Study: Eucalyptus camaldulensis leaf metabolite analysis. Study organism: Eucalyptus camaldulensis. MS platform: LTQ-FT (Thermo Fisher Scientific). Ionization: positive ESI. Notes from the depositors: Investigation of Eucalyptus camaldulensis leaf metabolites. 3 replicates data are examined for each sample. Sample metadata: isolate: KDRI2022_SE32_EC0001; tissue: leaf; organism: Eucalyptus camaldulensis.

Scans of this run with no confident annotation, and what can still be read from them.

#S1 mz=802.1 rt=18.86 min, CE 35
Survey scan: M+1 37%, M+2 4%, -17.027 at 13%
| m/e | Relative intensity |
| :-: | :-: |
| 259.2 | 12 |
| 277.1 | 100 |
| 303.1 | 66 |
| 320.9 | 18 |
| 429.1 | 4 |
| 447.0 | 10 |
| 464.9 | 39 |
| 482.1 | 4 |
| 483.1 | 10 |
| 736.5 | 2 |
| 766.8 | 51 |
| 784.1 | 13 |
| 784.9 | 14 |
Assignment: Best ion formula, uncertain: C34H28NO22+. This spectrum alone may not be enough to confirm it.

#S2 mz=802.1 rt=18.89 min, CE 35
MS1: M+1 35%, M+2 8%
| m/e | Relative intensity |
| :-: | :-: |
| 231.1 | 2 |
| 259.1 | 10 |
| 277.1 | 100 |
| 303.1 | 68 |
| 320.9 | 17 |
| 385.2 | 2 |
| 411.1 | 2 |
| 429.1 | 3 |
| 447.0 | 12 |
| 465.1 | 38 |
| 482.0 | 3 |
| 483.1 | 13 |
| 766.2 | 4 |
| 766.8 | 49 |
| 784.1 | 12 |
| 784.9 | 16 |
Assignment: Best ion formula, uncertain: C34H28NO22+. This spectrum alone may not be enough to confirm it.

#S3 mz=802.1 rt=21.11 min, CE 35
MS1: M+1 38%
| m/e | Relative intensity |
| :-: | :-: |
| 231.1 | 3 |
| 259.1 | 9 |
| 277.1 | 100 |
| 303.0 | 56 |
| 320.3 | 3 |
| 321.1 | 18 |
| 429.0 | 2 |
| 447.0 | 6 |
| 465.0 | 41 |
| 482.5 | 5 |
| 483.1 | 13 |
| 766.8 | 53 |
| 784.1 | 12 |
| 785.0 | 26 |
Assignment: Best ion formula, uncertain: C34H28NO22+. This spectrum alone may not be enough to confirm it.
Possible structures for C34H24O22 [M+NH4]+ (probability): Pedunculagin, O=C1OCC2OC(O)C3OC(=O)c4cc(O)c(O)c(O)c4-c4c(cc(O)c(O)c4O)C(=O)OC3C2OC(=O)c2cc(O)c(O)c(O)c2-c2c1cc(O)c(O)c2O 30%; O=C1OCC2OC(O)C3OC(=O)c4cc(O)c(O)c(O)c4-c4c(cc(O)c(O)c4O)C(=O)OC2C3OC(=O)c2cc(O)c(O)c(O)c2-c2c1cc(O)c(O)c2O 3%; O=C1OCC2OC3OC(=O)c4cc(O)c(O)c(O)c4-c4c(cc(O)c(O)c4O)C(=O)OC(C3O)C2OC(=O)c2cc(O)c(O)c(O)c2-c2c1cc(O)c(O)c2O 3%; not listed 64%

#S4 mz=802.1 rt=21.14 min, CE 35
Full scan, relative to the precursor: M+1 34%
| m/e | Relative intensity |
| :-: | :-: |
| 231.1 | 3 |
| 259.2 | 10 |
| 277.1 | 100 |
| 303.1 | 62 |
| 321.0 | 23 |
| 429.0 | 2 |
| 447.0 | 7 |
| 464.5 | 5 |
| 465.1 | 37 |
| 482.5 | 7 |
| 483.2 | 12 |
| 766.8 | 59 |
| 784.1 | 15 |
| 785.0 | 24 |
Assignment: Best ion formula, uncertain: C34H28NO22+. This spectrum alone may not be enough to confirm it.

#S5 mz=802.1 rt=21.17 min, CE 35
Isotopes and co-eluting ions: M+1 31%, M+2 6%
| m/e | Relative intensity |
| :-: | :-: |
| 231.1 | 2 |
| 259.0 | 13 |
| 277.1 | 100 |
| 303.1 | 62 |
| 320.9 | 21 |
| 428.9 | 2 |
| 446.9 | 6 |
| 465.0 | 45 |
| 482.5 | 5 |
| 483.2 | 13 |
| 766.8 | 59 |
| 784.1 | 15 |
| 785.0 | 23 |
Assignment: Best ion formula, uncertain: C34H28NO22+. This spectrum alone may not be enough to confirm it.

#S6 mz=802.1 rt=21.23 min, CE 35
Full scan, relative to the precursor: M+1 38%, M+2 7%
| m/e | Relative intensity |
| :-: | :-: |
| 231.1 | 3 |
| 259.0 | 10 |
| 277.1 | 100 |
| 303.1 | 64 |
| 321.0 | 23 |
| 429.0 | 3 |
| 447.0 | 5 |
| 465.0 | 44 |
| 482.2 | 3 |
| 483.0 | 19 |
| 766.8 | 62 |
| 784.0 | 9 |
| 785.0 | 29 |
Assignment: Best ion formula, uncertain: C34H28NO22+. This spectrum alone may not be enough to confirm it.

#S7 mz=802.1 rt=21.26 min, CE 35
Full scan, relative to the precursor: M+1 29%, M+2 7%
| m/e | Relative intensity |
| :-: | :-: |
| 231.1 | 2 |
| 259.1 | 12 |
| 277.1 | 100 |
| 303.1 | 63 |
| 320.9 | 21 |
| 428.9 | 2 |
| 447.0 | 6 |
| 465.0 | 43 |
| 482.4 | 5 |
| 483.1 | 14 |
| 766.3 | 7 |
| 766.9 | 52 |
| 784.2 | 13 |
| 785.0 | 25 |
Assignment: Best ion formula, uncertain: C34H28NO22+. This spectrum alone may not be enough to confirm it.
Possible structures for C34H24O22 [M+NH4]+ (probability): Pedunculagin, O=C1OCC2OC(O)C3OC(=O)c4cc(O)c(O)c(O)c4-c4c(cc(O)c(O)c4O)C(=O)OC3C2OC(=O)c2cc(O)c(O)c(O)c2-c2c1cc(O)c(O)c2O 37%; O=C1OCC2OC(O)C3OC(=O)c4cc(O)c(O)c(O)c4-c4c(cc(O)c(O)c4O)C(=O)OC2C3OC(=O)c2cc(O)c(O)c(O)c2-c2c1cc(O)c(O)c2O 3%; O=C1OCC2OC3OC(=O)c4cc(O)c(O)c(O)c4-c4c(cc(O)c(O)c4O)C(=O)OC(C3O)C2OC(=O)c2cc(O)c(O)c(O)c2-c2c1cc(O)c(O)c2O 3%; not listed 57%

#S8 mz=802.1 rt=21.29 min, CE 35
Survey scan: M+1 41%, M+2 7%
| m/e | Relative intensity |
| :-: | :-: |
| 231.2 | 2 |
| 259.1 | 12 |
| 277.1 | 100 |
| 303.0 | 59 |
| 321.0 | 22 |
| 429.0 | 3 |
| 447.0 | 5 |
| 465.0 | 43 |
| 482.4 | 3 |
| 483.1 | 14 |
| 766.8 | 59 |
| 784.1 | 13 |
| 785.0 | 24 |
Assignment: Best ion formula, uncertain: C34H28NO22+. This spectrum alone may not be enough to confirm it.

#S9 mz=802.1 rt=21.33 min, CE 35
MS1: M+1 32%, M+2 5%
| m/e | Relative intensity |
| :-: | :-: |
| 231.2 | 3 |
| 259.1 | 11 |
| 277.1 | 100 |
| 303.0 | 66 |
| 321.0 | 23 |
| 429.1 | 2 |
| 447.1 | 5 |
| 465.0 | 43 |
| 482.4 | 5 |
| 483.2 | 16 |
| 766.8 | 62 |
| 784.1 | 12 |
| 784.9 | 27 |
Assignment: Best ion formula, uncertain: C34H28NO22+. This spectrum alone may not be enough to confirm it.

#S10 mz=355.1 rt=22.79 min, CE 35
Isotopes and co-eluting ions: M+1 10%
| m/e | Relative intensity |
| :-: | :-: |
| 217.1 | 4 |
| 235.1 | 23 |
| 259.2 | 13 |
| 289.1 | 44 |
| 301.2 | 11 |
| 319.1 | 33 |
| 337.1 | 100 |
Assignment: Best ion formula, uncertain: C16H19O9+. This spectrum alone may not be enough to confirm it.

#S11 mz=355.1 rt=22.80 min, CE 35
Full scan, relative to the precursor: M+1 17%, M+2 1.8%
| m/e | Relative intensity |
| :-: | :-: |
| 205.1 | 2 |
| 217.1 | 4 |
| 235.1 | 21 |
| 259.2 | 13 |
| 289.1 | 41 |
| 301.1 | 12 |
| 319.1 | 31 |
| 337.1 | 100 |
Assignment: Best ion formula, uncertain: C16H19O9+. This spectrum alone may not be enough to confirm it.

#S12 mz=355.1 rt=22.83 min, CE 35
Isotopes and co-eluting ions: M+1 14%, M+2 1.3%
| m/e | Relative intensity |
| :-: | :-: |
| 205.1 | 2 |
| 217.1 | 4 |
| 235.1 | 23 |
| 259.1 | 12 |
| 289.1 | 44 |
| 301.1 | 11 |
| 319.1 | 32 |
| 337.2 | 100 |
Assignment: Best ion formula, uncertain: C16H19O9+. This spectrum alone may not be enough to confirm it.

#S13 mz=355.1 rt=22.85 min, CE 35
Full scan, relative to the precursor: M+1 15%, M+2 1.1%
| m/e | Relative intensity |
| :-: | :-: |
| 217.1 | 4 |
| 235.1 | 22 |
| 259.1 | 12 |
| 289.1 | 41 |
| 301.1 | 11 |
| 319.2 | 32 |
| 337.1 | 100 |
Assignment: Best ion formula, uncertain: C16H19O9+. This spectrum alone may not be enough to confirm it.

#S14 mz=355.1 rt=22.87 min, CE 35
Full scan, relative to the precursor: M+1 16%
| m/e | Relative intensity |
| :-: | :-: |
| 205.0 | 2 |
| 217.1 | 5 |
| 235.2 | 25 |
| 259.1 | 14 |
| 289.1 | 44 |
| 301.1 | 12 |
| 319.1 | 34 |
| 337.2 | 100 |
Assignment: Best ion formula, uncertain: C16H19O9+. This spectrum alone may not be enough to confirm it.

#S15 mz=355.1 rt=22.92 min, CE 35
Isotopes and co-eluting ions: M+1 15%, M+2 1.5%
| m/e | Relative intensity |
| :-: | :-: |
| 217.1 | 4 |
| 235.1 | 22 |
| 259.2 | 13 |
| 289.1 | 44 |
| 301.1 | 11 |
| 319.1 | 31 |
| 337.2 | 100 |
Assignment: Best ion formula, uncertain: C16H19O9+. This spectrum alone may not be enough to confirm it.

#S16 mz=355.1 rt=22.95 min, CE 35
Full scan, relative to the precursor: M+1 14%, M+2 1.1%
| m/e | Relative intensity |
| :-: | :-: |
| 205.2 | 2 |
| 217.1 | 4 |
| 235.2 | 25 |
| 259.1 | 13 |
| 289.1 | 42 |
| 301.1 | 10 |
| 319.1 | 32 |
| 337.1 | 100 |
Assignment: Best ion formula, uncertain: C16H19O9+. This spectrum alone may not be enough to confirm it.

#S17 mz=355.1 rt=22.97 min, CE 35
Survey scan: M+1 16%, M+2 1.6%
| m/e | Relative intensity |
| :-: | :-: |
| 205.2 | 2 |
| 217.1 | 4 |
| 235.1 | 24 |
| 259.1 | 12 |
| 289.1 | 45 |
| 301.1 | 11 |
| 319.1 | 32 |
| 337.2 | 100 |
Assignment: Best ion formula, uncertain: C16H19O9+. This spectrum alone may not be enough to confirm it.

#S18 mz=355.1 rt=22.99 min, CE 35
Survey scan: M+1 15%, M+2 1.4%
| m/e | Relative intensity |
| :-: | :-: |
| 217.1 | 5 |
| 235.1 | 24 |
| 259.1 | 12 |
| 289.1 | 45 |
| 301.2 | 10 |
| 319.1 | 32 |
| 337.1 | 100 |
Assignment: Best ion formula, uncertain: C16H19O9+. This spectrum alone may not be enough to confirm it.

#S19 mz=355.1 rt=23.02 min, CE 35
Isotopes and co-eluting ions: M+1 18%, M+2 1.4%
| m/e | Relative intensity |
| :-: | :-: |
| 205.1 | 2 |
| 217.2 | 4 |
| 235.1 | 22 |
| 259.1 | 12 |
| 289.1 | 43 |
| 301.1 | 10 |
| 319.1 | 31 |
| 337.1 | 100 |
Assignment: Best ion formula, uncertain: C16H19O9+. This spectrum alone may not be enough to confirm it.

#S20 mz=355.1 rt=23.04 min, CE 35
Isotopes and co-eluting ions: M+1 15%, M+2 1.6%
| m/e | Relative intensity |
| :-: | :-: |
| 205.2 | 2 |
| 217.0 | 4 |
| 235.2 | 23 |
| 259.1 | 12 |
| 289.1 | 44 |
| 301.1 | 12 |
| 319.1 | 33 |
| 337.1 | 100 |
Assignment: Best ion formula, uncertain: C16H19O9+. This spectrum alone may not be enough to confirm it.

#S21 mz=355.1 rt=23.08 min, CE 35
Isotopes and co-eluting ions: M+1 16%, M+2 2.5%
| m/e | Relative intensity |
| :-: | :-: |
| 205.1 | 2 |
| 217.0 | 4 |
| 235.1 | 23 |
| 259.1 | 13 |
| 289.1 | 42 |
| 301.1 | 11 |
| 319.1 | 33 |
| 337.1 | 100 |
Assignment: Best ion formula, uncertain: C16H19O9+. This spectrum alone may not be enough to confirm it.

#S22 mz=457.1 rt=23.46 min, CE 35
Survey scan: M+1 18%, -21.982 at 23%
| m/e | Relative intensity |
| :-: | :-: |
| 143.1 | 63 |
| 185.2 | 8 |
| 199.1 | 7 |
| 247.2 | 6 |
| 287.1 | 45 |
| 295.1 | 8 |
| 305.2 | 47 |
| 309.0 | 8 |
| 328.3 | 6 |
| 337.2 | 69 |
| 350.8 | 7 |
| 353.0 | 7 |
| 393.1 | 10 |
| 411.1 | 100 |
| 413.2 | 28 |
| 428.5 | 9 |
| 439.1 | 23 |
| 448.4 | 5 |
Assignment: Best ion formula, uncertain: C20H25O12+. This spectrum alone may not be enough to confirm it.

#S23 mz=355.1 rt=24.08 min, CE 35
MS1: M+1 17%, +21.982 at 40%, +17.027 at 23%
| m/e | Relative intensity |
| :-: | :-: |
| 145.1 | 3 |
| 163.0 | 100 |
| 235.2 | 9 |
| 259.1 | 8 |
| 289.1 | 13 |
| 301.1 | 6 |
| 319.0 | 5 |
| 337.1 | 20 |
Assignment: Best ion formula, uncertain: C16H19O9+. This spectrum alone may not be enough to confirm it.
Possible structures for C16H18O9 [M+H]+ (probability): Chlorogenic Acid, O=C(C=Cc1ccc(O)c(O)c1)OC1CC(O)(C(=O)O)CC(O)C1O 29%; Cryptochlorogenic acid, O=C(C=Cc1ccc(O)c(O)c1)OC1C(O)CC(O)(C(=O)O)CC1O 7%; 1-Caffeoylquinic acid, O=C(C=Cc1ccc(O)c(O)c1)OC1(C(=O)O)CC(O)C(O)C(O)C1 5%; not listed 59%

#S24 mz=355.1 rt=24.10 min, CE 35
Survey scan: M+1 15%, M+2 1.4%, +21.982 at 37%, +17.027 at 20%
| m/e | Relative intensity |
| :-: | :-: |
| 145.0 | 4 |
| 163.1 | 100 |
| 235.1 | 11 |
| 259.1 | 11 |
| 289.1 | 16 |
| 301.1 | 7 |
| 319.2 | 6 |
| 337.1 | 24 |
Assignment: Best ion formula, uncertain: C16H19O9+. This spectrum alone may not be enough to confirm it.

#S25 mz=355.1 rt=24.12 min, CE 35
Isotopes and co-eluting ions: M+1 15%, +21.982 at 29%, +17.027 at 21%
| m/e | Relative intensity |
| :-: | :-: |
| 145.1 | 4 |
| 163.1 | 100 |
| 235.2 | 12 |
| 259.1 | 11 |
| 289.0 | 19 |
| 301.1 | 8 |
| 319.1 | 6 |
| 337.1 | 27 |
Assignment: Best ion formula, uncertain: C16H19O9+. This spectrum alone may not be enough to confirm it.
